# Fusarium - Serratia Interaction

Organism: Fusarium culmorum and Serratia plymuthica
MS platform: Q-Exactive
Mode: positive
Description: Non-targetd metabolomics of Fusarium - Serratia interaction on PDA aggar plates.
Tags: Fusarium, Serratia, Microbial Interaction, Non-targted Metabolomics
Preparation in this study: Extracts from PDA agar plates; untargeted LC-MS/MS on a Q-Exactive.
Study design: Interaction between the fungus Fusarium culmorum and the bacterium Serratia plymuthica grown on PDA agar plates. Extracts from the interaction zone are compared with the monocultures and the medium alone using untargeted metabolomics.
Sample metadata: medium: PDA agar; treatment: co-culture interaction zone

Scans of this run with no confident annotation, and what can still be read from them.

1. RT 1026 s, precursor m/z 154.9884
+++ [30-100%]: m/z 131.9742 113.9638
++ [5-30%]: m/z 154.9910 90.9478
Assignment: Reads as inorganic or metal-containing ion.

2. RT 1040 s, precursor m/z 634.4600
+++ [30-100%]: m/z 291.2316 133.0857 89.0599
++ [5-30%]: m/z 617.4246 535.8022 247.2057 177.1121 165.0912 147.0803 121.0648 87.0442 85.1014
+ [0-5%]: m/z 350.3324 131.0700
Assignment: By mass alone: 89.0599 C4H9O2+, 87.0442 C4H7O2+, 85.1014 C6H13+. Possible markers: 89.0599 (polyethylene glycol unit). No formula scored well. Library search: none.

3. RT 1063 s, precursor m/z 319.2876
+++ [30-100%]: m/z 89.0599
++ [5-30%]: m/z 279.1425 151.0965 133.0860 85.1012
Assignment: By mass alone: 89.0599 C4H9O2+, 85.1012 C6H13+. Possible markers: 89.0599 (polyethylene glycol unit). No formula scored well. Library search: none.

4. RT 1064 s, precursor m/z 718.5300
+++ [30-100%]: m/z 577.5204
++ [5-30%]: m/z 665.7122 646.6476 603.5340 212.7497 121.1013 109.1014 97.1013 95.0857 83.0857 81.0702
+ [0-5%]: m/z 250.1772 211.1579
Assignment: Best ion formula, uncertain: C39H75NO8P+. What was isolated is the M+2 isotope of that ion.

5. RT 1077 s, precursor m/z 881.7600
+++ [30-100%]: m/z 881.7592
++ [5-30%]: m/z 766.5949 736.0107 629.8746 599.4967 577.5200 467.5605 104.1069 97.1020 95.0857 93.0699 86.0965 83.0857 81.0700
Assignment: By mass alone: 104.1069 C5H14NO+, 97.1020 C7H13+, 95.0857 C7H11+, 93.0699 C7H9+, 86.0965 C5H12N+, 83.0857 C6H11+, 81.0700 C6H9+. Possible markers: 104.1069 (choline), 86.0965 (leucine or isoleucine immonium). No formula scored well. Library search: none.

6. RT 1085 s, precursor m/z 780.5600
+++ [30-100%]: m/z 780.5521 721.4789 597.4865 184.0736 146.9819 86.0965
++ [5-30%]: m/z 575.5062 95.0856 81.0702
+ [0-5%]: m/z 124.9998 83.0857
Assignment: Best ion formula, uncertain: C44H79NO8P+. Class: Glycerophospholipids.
Peaks: 780.5521 precursor; 721.4789 C41H70O8P+ (loss of C3H9N); 184.0736 C5H15NO4P+; 95.0856 C7H11+; 86.0965 C5H12N+; 81.0702 C6H9+

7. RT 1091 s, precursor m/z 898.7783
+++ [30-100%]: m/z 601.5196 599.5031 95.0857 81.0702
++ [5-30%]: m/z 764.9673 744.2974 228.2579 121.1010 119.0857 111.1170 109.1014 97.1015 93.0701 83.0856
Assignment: Best ion formula, uncertain: C55H105NNaO6+. Another ion of the same compound would help confirm this.
Peaks: 599.5031 C37H68NaO4+; 121.1010 C9H13+; 119.0857 C9H11+; 111.1170 C8H15+; 109.1014 C8H13+; 97.1015 C7H13+; 95.0857 C7H11+; 93.0701 C7H9+; 83.0856 C6H11+; 81.0702 C6H9+

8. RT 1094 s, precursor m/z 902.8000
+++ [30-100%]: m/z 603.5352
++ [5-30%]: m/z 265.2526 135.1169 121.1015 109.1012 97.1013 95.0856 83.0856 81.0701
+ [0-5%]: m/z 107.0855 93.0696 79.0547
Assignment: By mass alone: 135.1169 C10H15+, 121.1015 C9H13+, 109.1012 C8H13+, 97.1013 C7H13+, 95.0856 C7H11+, 83.0856 C6H11+, 81.0701 C6H9+. No formula scored well. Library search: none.

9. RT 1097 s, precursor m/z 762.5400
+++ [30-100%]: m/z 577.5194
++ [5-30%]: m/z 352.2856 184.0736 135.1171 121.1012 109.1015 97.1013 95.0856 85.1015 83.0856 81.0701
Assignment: Best ion formula, uncertain: C42H78NNaO7P+. Another ion of the same compound would help confirm this.
Peaks: 352.2856 C21H38NO3+; 135.1171 C10H15+; 121.1012 C9H13+; 109.1015 C8H13+; 97.1013 C7H13+; 95.0856 C7H11+; 85.1015 C6H13+; 83.0856 C6H11+; 81.0701 C6H9+

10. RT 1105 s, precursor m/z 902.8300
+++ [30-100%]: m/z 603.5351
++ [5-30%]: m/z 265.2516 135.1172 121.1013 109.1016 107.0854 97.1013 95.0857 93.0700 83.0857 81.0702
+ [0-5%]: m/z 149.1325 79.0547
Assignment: By mass alone: 135.1172 C10H15+, 121.1013 C9H13+, 109.1016 C8H13+, 107.0854 C8H11+, 97.1013 C7H13+, 95.0857 C7H11+, 93.0700 C7H9+, 83.0857 C6H11+, 81.0702 C6H9+. No formula scored well. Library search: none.

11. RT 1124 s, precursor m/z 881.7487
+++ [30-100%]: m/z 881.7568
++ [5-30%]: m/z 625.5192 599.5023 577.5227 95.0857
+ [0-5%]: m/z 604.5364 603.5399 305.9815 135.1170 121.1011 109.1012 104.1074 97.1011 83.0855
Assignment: By mass alone: 135.1170 C10H15+, 121.1011 C9H13+, 109.1012 C8H13+, 104.1074 C5H14NO+, 97.1011 C7H13+, 95.0857 C7H11+, 83.0855 C6H11+. Possible markers: 104.1074 (choline). No formula scored well. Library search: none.

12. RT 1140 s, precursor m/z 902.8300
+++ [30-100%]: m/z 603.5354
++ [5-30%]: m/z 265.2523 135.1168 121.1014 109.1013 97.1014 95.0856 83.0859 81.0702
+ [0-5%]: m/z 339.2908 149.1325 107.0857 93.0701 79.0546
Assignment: By mass alone: 135.1168 C10H15+, 121.1014 C9H13+, 109.1013 C8H13+, 97.1014 C7H13+, 95.0856 C7H11+, 83.0859 C6H11+, 81.0702 C6H9+. No formula scored well. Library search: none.

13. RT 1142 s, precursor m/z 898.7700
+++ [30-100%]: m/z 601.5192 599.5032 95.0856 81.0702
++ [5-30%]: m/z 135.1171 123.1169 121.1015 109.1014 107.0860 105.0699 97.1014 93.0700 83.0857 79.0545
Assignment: By mass alone: 135.1171 C10H15+, 123.1169 C9H15+, 121.1015 C9H13+, 109.1014 C8H13+, 107.0860 C8H11+, 105.0699 C8H9+, 97.1014 C7H13+, 95.0856 C7H11+, 93.0700 C7H9+, 83.0857 C6H11+, 81.0702 C6H9+, 79.0545 C6H7+. No formula scored well. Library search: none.

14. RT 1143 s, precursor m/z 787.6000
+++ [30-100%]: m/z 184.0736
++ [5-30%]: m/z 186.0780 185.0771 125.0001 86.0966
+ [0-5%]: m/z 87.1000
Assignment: Best ion formula, uncertain: C44H85NO8P+. What was isolated is the M+1 isotope of that ion.

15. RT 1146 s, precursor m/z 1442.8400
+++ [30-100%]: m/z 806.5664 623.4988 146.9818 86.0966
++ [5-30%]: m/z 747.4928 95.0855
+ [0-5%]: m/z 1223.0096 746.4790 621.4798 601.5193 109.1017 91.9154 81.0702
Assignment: By mass alone: 95.0855 C7H11+, 86.0966 C5H12N+. Possible markers: 86.0966 (leucine or isoleucine immonium). No formula scored well. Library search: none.

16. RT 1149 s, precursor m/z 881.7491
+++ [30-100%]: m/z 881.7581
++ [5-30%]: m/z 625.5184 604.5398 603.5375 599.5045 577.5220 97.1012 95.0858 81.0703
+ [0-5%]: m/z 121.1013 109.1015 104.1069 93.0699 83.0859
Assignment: Best ion formula, uncertain: C55H100NaO6+.

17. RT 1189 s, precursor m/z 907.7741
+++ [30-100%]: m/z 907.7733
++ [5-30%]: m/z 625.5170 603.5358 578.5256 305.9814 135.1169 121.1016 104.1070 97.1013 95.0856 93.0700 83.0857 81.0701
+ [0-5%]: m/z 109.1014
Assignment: Best ion formula, uncertain: C57H104NaO6+. Class: Glycerolipids.
Peaks: 907.7733 precursor; 135.1169 C10H15+; 121.1016 C9H13+; 109.1014 C8H13+; 97.1013 C7H13+; 95.0856 C7H11+; 93.0700 C7H9+; 83.0857 C6H11+; 81.0701 C6H9+

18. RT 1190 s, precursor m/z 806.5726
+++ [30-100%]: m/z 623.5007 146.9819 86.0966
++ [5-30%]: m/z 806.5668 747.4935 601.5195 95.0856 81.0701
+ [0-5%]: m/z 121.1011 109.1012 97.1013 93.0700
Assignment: Best ion formula, uncertain: C44H82NNaO8P+. Class: Glycerophospholipids.
Peaks: 806.5668 precursor; 747.4935 C41H73NaO8P+ (loss of C3H9N); 146.9819 C2H5NaO4P+; 109.1012 C8H13+; 95.0856 C7H11+; 86.0966 C5H12N+; 81.0701 C6H9+

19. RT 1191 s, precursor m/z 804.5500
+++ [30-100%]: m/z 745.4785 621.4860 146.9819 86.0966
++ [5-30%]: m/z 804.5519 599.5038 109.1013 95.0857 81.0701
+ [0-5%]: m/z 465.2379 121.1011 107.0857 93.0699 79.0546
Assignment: A weak lead: PC 36:4, C44H80NO8P, [M+Na]+.
Peaks: 804.5519 precursor; 745.4785 C41H71NaO8P+ (loss of C3H9N); 146.9819 C2H5NaO4P+; 109.1013 C8H13+; 95.0857 C7H11+; 86.0966 C5H12N+; 81.0701 C6H9+

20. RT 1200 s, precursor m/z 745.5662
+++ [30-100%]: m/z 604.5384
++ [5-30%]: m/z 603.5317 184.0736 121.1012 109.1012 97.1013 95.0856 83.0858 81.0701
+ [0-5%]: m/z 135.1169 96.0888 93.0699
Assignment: By mass alone: 121.1012 C9H13+, 109.1012 C8H13+, 97.1013 C7H13+, 95.0856 C7H11+, 83.0858 C6H11+, 81.0701 C6H9+. No formula scored well. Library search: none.

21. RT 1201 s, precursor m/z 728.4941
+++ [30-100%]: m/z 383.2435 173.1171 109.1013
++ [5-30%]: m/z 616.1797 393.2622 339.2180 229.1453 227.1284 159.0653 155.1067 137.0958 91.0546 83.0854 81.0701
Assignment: Ranked ion formulas (unconfirmed): C39H70NO11+ (90% of fragment height). Assuming C39H70NO11+: assigned ions: 393.2622 C23H37O5+, 383.2435 C21H35O6+, 339.2180 C19H31O5+, 227.1284 C12H19O4+, 173.1171 C9H17O3+, 159.0653 C7H11O4+, 155.1067 C9H15O2+, 137.0958 C9H13O+, 109.1013 C8H13+, 91.0546 C7H7+, 83.0854 C6H11+, 81.0701 C6H9+. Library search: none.

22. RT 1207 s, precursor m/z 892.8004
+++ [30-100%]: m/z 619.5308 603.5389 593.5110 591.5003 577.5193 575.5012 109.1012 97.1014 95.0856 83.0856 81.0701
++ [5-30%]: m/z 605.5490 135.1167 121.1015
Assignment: Best ion formula, uncertain: C55H106NO7+.
Peaks: 619.5308 C39H71O5+; 605.5490 C39H73O4+; 591.5003 C37H67O5+; 577.5193 C37H69O4+; 575.5012 C37H67O4+; 135.1167 C10H15+; 121.1015 C9H13+; 109.1012 C8H13+; 97.1014 C7H13+; 95.0856 C7H11+; 83.0856 C6H11+; 81.0701 C6H9+

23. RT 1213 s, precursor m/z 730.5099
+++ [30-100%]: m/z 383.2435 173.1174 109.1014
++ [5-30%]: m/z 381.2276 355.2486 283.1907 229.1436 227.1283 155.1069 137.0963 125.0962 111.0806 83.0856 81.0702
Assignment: C39H72NO11+; most likely C39H68O11 as [M+NH4]+. No structure assigned.
Peaks: 383.2435 C21H35O6+; 381.2276 C21H33O6+; 355.2486 C20H35O5+; 283.1907 C16H27O4+; 229.1436 C12H21O4+; 227.1283 C12H19O4+; 173.1174 C9H17O3+; 155.1069 C9H15O2+; 137.0963 C9H13O+; 125.0962 C8H13O+; 111.0806 C7H11O+; 109.1014 C8H13+; 83.0856 C6H11+; 81.0702 C6H9+

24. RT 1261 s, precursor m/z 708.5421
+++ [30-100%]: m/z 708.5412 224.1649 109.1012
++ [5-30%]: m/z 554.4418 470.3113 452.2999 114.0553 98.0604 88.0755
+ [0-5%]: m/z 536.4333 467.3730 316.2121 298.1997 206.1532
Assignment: Ranked ion formulas (unconfirmed): C41H74NO8+ (90% of fragment height). The first would be C41H73NO8 as [M+H]+. Assuming C41H74NO8+: peaks explained: 554.4418 C32H60NO6+, 536.4333 C32H58NO5+, 470.3113 C25H44NO7+, 467.3730 C28H51O5+, 452.2999 C25H42NO6+, 316.2121 C16H30NO5+, 224.1649 C13H22NO2+, 206.1532 C13H20NO+, 114.0553 C5H8NO2+, 109.1012 C8H13+, 98.0604 C5H8NO+, 88.0755 C4H10NO+. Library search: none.

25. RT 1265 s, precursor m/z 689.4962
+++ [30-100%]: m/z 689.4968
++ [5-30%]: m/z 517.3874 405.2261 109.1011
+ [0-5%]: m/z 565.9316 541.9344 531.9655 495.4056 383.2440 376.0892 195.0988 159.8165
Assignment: Best ion formula, uncertain: C39H70NaO8+.
Peaks: 689.4968 precursor; 495.4056 C30H55O5+ (loss of C9H15NaO3); 405.2261 C21H34NaO6+; 383.2440 C21H35O6+; 195.0988 C9H16NaO3+; 109.1011 C8H13+

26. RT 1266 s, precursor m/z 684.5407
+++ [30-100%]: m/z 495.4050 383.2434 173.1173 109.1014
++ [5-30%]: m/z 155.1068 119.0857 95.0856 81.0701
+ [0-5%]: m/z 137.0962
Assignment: Best ion formula, uncertain: C39H74NO8+.
Peaks: 495.4050 C30H55O5+ (loss of C9H19NO3); 383.2434 C21H35O6+; 173.1173 C9H17O3+; 155.1068 C9H15O2+; 119.0857 C9H11+; 109.1014 C8H13+; 95.0856 C7H11+; 81.0701 C6H9+

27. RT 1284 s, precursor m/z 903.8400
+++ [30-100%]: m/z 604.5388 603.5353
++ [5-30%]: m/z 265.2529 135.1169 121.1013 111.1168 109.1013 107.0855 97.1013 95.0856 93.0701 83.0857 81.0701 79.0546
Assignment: Best ion formula, uncertain: C58H111O6+.
Peaks: 603.5353 C39H71O4+; 265.2529 C18H33O+; 135.1169 C10H15+; 121.1013 C9H13+; 111.1168 C8H15+; 109.1013 C8H13+; 107.0855 C8H11+; 97.1013 C7H13+; 95.0856 C7H11+; 93.0701 C7H9+; 83.0857 C6H11+; 81.0701 C6H9+; 79.0546 C6H7+

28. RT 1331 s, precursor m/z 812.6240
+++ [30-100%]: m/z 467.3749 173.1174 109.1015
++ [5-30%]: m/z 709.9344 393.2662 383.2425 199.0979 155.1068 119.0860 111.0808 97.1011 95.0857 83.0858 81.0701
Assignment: By mass alone: 119.0860 C9H11+, 111.0808 C7H11O+, 109.1015 C8H13+, 97.1011 C7H13+, 95.0857 C7H11+, 83.0858 C6H11+, 81.0701 C6H9+. No formula scored well. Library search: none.

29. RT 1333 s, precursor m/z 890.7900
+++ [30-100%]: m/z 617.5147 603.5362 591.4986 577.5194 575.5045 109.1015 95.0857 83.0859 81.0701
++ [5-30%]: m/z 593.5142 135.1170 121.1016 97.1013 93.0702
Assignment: By mass alone: 135.1170 C10H15+, 121.1016 C9H13+, 109.1015 C8H13+, 97.1013 C7H13+, 95.0857 C7H11+, 93.0702 C7H9+, 83.0859 C6H11+, 81.0701 C6H9+. No formula scored well. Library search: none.

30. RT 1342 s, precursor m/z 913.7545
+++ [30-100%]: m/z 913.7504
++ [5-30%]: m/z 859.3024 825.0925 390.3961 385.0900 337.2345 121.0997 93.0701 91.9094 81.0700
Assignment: Best ion formula, uncertain: C57H101O8+. Another ion of the same compound would help confirm this.

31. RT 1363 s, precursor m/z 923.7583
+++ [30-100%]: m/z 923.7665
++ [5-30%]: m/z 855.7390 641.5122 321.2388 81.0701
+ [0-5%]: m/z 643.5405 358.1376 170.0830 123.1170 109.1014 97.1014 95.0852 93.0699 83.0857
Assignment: Best ion formula, uncertain: C57H102NaO7+.
